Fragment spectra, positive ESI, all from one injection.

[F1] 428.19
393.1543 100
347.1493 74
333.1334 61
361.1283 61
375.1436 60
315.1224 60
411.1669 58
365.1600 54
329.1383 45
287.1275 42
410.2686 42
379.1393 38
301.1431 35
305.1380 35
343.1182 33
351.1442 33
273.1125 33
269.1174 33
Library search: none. No confident formula. Retention time: 329 s.

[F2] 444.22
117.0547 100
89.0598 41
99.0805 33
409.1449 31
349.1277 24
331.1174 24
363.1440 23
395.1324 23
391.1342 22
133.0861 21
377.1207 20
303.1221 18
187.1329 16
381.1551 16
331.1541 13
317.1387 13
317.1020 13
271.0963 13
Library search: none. No confident formula. Small ions: 133.0861 C6H13O3+, 117.0547 C5H9O3+, 99.0805 C6H11O+, 89.0598 C4H9O2+. Possible markers: 133.0861 (polyethylene glycol unit), 89.0598 (polyethylene glycol unit). Retention time: 329 s.

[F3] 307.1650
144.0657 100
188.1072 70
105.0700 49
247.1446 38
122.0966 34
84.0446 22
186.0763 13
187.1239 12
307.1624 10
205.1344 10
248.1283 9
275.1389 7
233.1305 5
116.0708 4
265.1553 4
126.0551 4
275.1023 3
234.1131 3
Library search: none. No confident formula. Small ions: 144.0657 C6H10NO3+, 122.0966 C8H12N+, 105.0700 C8H9+, 84.0446 C4H6NO+. Possible markers: 84.0446 (glutamate or glutamine fragment). Retention time: 334 s.

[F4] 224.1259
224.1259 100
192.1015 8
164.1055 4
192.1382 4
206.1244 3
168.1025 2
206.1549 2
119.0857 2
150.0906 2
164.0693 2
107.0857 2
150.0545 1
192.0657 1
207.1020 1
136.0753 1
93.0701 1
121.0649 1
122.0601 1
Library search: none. No confident formula. Small ions: 168.1025 C9H14NO2+, 136.0753 C8H10NO+. Retention time: 334 s.

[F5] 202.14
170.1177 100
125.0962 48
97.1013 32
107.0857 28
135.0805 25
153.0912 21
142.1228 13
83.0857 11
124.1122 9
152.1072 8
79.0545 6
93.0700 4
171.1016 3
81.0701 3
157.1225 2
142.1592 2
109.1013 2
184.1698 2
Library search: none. No confident formula. Retention time: 335 s.

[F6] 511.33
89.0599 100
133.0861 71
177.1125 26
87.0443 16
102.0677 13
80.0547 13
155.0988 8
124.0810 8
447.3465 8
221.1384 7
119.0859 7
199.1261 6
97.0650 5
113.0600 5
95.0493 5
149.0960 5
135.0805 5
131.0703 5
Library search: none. No confident formula. Small ions: 133.0861 C6H13O3+, 119.0859 C9H11+, 97.0650 C6H9O+, 89.0599 C4H9O2+, 87.0443 C4H7O2+. Possible markers: 133.0861 (polyethylene glycol unit), 89.0599 (polyethylene glycol unit). Retention time: 335 s.

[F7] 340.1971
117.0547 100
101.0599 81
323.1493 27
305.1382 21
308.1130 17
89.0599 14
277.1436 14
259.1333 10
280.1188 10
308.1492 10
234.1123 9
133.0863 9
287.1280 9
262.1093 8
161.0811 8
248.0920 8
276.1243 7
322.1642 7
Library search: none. No confident formula. Small ions: 161.0811 C7H13O4+, 133.0863 C6H13O3+, 117.0547 C5H9O3+, 101.0599 C5H9O2+, 89.0599 C4H9O2+. Retention time: 336 s.

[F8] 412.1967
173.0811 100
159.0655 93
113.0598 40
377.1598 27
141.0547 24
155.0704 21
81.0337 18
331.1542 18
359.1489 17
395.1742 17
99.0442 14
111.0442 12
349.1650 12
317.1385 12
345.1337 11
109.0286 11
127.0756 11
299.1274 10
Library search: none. No confident formula. Small ions: 173.0811 C8H13O4+, 159.0655 C7H11O4+, 155.0704 C8H11O3+, 141.0547 C7H9O3+, 127.0756 C7H11O2+, 113.0598 C6H9O2+, 111.0442 C6H7O2+, 109.0286 C6H5O2+, 99.0442 C5H7O2+, 81.0337 C5H5O+. Retention time: 336 s.

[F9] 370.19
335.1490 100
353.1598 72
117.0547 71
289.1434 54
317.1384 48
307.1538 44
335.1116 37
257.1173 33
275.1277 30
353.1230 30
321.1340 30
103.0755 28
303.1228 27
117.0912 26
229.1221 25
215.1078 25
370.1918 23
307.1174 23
Reads as calcium adduct ion (CaC17H32NO5+). Confidence 0.62. Retention time: 337 s.

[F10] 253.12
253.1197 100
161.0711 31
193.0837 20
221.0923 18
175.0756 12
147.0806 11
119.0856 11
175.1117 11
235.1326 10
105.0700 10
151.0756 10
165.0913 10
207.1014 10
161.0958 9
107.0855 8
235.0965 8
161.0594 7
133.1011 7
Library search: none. No confident formula. Small ions: 165.0913 C10H13O2+, 151.0756 C9H11O2+, 133.1011 C10H13+, 119.0856 C9H11+, 107.0855 C8H11+, 105.0700 C8H9+. Retention time: 339 s.

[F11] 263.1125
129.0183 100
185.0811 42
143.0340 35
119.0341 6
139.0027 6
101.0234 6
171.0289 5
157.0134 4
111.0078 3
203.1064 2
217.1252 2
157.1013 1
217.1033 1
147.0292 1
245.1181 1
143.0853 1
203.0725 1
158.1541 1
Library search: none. No confident formula. Small ions: 143.0340 C6H7O4+, 129.0183 C5H5O4+, 119.0341 C4H7O4+, 101.0234 C4H5O3+. Retention time: 342 s.

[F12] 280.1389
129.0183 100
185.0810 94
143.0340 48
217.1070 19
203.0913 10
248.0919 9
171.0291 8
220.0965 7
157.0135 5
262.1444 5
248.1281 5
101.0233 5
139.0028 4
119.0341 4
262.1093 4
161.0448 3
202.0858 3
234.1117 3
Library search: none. No confident formula. Retention time: 343 s.

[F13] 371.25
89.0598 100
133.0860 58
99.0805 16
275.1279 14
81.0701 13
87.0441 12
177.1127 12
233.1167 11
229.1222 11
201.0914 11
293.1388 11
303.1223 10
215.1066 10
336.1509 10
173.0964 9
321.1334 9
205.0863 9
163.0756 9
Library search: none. No confident formula. Small ions: 133.0860 C6H13O3+, 99.0805 C6H11O+, 89.0598 C4H9O2+, 87.0441 C4H7O2+, 81.0701 C6H9+. Possible markers: 133.0860 (polyethylene glycol unit), 89.0598 (polyethylene glycol unit). Retention time: 344 s.

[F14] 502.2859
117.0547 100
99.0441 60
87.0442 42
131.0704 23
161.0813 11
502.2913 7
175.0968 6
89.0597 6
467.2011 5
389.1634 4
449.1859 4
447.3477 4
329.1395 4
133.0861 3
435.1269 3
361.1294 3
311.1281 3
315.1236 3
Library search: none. No confident formula. Small ions: 161.0813 C7H13O4+, 131.0704 C6H11O3+, 117.0547 C5H9O3+, 99.0441 C5H7O2+, 89.0597 C4H9O2+, 87.0442 C4H7O2+. Retention time: 347 s.

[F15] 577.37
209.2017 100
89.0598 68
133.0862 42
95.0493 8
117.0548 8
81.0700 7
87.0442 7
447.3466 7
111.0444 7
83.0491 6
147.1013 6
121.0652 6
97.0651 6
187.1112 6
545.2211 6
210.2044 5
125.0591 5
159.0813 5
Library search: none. No confident formula. Small ions: 147.1013 C7H15O3+, 133.0862 C6H13O3+, 121.0652 C8H9O+, 117.0548 C5H9O3+, 111.0444 C6H7O2+, 97.0651 C6H9O+, 95.0493 C6H7O+, 89.0598 C4H9O2+, 87.0442 C4H7O2+, 83.0491 C5H7O+, 81.0700 C6H9+. Possible markers: 133.0862 (polyethylene glycol unit), 89.0598 (polyethylene glycol unit). Retention time: 349 s.

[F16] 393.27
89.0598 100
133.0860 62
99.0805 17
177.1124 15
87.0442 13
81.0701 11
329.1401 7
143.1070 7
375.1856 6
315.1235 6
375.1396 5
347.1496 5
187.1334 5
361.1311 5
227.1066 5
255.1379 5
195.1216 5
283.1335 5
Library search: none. No confident formula. Small ions: 143.1070 C8H15O2+, 133.0860 C6H13O3+, 99.0805 C6H11O+, 89.0598 C4H9O2+, 87.0442 C4H7O2+, 81.0701 C6H9+. Possible markers: 133.0860 (polyethylene glycol unit), 89.0598 (polyethylene glycol unit). Retention time: 350 s.

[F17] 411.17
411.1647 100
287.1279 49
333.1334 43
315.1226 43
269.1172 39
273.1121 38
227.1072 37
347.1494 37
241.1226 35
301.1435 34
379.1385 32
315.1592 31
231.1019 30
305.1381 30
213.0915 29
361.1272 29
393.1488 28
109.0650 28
Reads as calcium adduct ion (CaC16H34NO6Cl+). Confidence 0.74. Retention time: 352 s.

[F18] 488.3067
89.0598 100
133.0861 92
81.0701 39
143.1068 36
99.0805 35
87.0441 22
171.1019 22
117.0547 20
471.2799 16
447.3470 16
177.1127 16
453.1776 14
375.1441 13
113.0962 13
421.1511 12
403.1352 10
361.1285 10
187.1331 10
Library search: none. No confident formula. Small ions: 171.1019 C9H15O3+, 143.1068 C8H15O2+, 133.0861 C6H13O3+, 117.0547 C5H9O3+, 113.0962 C7H13O+, 99.0805 C6H11O+, 89.0598 C4H9O2+, 87.0441 C4H7O2+, 81.0701 C6H9+. Possible markers: 133.0861 (polyethylene glycol unit), 89.0598 (polyethylene glycol unit). Retention time: 352 s.

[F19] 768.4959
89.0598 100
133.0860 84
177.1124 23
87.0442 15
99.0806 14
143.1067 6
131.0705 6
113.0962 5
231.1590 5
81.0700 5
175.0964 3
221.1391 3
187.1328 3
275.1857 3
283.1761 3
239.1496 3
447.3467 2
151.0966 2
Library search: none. No confident formula. Small ions: 143.1067 C8H15O2+, 133.0860 C6H13O3+, 131.0705 C6H11O3+, 113.0962 C7H13O+, 99.0806 C6H11O+, 89.0598 C4H9O2+, 87.0442 C4H7O2+. Possible markers: 133.0860 (polyethylene glycol unit), 89.0598 (polyethylene glycol unit). Retention time: 353 s.

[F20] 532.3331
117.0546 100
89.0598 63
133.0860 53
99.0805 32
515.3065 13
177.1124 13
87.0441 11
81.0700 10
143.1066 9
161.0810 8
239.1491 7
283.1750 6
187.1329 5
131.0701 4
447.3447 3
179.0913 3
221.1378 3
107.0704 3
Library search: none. No confident formula. Small ions: 161.0810 C7H13O4+, 143.1066 C8H15O2+, 133.0860 C6H13O3+, 117.0546 C5H9O3+, 99.0805 C6H11O+, 89.0598 C4H9O2+, 87.0441 C4H7O2+, 81.0700 C6H9+. Possible markers: 133.0860 (polyethylene glycol unit), 89.0598 (polyethylene glycol unit). Retention time: 353 s.

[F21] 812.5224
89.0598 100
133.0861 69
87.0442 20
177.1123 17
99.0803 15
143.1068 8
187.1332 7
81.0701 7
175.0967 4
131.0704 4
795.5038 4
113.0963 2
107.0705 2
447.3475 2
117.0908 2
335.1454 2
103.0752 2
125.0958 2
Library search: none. No confident formula. Small ions: 143.1068 C8H15O2+, 133.0861 C6H13O3+, 99.0803 C6H11O+, 89.0598 C4H9O2+, 87.0442 C4H7O2+, 81.0701 C6H9+. Possible markers: 133.0861 (polyethylene glycol unit), 89.0598 (polyethylene glycol unit). Retention time: 355 s.

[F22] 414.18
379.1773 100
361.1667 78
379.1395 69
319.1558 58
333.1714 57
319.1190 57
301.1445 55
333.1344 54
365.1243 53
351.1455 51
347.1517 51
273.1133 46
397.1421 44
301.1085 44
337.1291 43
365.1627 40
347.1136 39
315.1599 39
Likely metal adduct ion. Confidence 0.67. Retention time: 357 s.

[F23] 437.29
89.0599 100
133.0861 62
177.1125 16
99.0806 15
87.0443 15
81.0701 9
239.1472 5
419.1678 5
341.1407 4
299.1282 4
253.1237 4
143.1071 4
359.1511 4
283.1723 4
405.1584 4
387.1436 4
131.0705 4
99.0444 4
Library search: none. No confident formula. Small ions: 133.0861 C6H13O3+, 99.0806 C6H11O+, 89.0599 C4H9O2+, 87.0443 C4H7O2+, 81.0701 C6H9+. Possible markers: 133.0861 (polyethylene glycol unit), 89.0599 (polyethylene glycol unit). Retention time: 359 s.

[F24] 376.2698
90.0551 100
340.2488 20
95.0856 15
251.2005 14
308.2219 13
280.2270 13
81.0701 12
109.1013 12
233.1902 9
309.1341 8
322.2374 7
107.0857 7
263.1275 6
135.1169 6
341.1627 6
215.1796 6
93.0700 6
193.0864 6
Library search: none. No confident formula. Small ions: 135.1169 C10H15+, 109.1013 C8H13+, 107.0857 C8H11+, 95.0856 C7H11+, 93.0700 C7H9+, 90.0551 C3H8NO2+, 81.0701 C6H9+. Retention time: 361 s.

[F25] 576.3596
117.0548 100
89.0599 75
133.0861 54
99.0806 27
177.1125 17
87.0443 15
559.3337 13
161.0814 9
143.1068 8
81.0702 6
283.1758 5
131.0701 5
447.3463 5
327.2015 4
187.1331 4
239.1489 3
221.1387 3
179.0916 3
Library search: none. No confident formula. Small ions: 161.0814 C7H13O4+, 143.1068 C8H15O2+, 133.0861 C6H13O3+, 117.0548 C5H9O3+, 99.0806 C6H11O+, 89.0599 C4H9O2+, 87.0443 C4H7O2+, 81.0702 C6H9+. Possible markers: 133.0861 (polyethylene glycol unit), 89.0599 (polyethylene glycol unit). Retention time: 362 s.

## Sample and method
Organism listed for the study: Coral reef
Sample metadata: material: seawater exudate (dissolved organic matter); setting: coral reef, Mo'orea (mesocosm incubation)
Dataset: IIN - Coral Reef Metabolites Moorea
